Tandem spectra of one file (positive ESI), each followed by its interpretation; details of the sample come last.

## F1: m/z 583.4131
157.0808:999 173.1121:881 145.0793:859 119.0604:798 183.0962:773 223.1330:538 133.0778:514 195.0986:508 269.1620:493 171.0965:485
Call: Fragments with one fitting formula: 119.0604 C7H7N2+. Eluted at 8.3 min.

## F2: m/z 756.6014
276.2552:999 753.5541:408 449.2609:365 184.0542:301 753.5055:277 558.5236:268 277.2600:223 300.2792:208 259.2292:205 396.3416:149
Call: Best ion formula, uncertain: C43H82NO9+. A better scan would help confirm this. Eluted at 9.9 min.

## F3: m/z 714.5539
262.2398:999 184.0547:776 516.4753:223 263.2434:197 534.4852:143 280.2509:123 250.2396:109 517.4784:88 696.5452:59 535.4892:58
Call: Best ion formula, uncertain: C40H76NO9+. A better scan would help confirm this. Eluted at 9.0 min.

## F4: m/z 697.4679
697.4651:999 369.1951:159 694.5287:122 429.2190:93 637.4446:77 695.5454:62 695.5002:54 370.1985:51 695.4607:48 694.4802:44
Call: Neutral losses: C2H4O2 to 637.4446. Eluted at 9.1 min.

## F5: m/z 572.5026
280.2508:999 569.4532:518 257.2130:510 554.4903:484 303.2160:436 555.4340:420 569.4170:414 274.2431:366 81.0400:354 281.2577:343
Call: Neutral losses: H2O to 554.4903. Eluted at 10.0 min.

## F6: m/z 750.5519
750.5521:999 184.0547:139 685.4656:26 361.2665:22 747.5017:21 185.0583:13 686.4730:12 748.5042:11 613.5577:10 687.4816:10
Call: Best ion formula, uncertain: C41H77NNaO9+. This ion alone may not settle the call. Eluted at 9.2 min.

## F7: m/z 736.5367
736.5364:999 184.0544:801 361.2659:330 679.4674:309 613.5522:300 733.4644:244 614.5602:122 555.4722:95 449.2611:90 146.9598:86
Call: Best ion formula, uncertain: C40H75NNaO9+. This ion alone may not settle the call. Eluted at 9.0 min.

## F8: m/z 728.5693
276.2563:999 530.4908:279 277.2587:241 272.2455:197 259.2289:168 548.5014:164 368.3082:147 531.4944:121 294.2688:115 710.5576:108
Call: Best ion formula, uncertain: C41H78NO9+. A better scan would help confirm this. Much of the strong signal is not assigned to this ion. Eluted at 9.2 min.

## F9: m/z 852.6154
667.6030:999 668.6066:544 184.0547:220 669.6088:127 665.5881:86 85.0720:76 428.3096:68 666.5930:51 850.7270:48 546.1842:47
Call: Best ion formula, uncertain: C48H87NO9P+. Estimated probability 0.52. Eluted at 9.6 min.
Peaks:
667.6030 C45H79O3+ loss of C3H8NO6P
666.5930 C41H81NO3P+ loss of C7H6O6
665.5881 C45H77O3+ loss of C3H10NO6P

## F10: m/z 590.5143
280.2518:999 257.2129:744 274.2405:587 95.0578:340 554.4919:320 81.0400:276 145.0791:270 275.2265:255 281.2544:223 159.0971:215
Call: Neutral losses: 2 H2O to 554.4919. Eluted at 10.0 min.

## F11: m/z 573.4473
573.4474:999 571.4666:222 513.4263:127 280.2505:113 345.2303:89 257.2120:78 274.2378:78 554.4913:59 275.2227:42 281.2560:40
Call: Neutral losses: C2H4O2 to 513.4263. Eluted at 10.0 min.

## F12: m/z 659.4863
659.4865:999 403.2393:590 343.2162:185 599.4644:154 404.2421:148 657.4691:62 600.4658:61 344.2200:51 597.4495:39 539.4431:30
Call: Best ion formula, uncertain: C38H68NaO7+. Eluted at 10.0 min.

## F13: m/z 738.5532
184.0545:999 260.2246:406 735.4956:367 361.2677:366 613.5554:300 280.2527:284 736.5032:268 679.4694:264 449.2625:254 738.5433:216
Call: No confident match or formula. Eluted at 9.1 min.

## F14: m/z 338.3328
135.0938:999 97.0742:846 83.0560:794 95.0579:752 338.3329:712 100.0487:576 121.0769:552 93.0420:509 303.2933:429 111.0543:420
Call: Unknown. Eluted at 8.7 min.

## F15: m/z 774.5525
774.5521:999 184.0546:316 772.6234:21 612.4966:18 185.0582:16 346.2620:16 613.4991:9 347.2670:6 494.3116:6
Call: Best ion formula, uncertain: C43H77NNaO9+. A better scan would help confirm this. Eluted at 9.3 min.

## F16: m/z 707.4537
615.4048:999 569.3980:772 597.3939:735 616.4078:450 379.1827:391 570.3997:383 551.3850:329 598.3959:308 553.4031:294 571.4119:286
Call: Unassigned. Eluted at 7.9 min.

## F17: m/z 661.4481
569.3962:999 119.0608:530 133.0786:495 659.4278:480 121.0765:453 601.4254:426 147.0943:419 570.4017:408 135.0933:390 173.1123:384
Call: Neutral losses: C2H4O2 to 601.4254. Fragments with one fitting formula: 121.0765 C7H9N2+, 119.0608 C7H7N2+. Eluted at 8.2 min.

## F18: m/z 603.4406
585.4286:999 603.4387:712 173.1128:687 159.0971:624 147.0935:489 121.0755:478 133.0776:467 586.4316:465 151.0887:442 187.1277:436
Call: Neutral losses: H2O to 585.4286. Fragments with one fitting formula: 121.0755 C7H9N2+. Eluted at 8.1 min.

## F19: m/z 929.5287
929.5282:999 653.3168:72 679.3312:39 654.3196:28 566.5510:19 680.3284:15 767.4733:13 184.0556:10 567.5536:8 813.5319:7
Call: Neutral losses: C6H10O5 to 767.4733. Eluted at 7.7 min.

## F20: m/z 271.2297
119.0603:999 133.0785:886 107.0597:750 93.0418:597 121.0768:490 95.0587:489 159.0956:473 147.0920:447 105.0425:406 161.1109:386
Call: Unassigned. Eluted at 8.3 min.

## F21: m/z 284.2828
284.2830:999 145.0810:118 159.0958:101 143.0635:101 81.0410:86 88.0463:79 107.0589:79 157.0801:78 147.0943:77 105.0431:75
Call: Not annotated. Eluted at 7.8 min.

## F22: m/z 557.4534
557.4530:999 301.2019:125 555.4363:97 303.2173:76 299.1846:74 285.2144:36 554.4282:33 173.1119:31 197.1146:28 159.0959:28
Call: No confident match or formula. Eluted at 9.8 min.

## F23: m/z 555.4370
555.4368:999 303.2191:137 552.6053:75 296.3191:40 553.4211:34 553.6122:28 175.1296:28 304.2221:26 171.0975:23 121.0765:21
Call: Fragments with one fitting formula: 121.0765 C7H9N2+. Eluted at 9.3 min.

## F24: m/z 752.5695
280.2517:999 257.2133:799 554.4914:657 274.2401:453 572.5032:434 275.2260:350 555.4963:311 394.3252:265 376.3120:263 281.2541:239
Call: Best ion formula, uncertain: C43H78NO9+. This ion alone may not settle the call. Eluted at 9.3 min.

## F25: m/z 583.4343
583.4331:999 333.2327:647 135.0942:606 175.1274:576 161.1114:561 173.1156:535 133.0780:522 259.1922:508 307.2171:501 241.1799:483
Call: Not annotated. Eluted at 7.8 min.

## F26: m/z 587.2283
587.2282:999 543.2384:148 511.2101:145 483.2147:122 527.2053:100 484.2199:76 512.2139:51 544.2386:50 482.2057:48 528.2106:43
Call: Formula candidates: C26H39N2O11S+, score 0.44. Neutral losses: CO2 to 543.2384, C2H4O2 to 527.2053. Eluted at 7.6 min.

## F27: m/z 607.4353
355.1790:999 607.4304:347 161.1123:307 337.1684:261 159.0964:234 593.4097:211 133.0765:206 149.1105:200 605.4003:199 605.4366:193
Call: Not annotated. Eluted at 8.5 min.

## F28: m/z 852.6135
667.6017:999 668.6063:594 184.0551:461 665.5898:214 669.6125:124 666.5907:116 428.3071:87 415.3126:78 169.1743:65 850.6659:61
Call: Best ion formula, uncertain: C48H87NO9P+. Eluted at 8.6 min.

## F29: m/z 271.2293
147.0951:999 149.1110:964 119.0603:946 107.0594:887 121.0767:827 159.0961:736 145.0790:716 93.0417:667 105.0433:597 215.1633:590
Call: Unassigned. Eluted at 7.6 min.

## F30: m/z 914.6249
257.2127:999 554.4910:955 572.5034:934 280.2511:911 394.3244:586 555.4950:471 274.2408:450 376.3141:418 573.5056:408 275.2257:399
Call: No confident match or formula. Eluted at 8.7 min.

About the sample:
Sample origin: Sarcophyton glaucum
Acquired on: maXis
Latitude and longitude as deposited: 7.70 N, 134.56 E
Strain: S. glaucum clade F
Method: C18 reverse phase, ESI positive, maXis
Extract: dichloromethane-methanol (1:1)
Material: soft coral crude extract
Study: Sarcophyton coral samples from Palau
